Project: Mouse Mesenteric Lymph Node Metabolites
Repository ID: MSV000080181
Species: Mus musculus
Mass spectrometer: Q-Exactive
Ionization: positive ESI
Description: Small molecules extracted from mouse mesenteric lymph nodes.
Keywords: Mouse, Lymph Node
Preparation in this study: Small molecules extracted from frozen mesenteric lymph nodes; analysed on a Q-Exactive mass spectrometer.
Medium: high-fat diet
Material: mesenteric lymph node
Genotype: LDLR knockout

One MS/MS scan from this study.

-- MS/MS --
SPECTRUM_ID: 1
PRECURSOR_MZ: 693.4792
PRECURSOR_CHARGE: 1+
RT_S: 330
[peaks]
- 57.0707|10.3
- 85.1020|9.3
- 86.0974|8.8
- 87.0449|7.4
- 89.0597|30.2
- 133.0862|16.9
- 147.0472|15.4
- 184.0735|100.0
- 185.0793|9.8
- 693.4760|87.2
Fragments with one fitting formula: 89.0597 C4H9O2+, 87.0449 C4H7O2+, 86.0974 C5H12N+, 85.1020 C6H13+, 57.0707 C4H9+. Often a marker: 89.0597 (polyethylene glycol unit); isomers are possible.
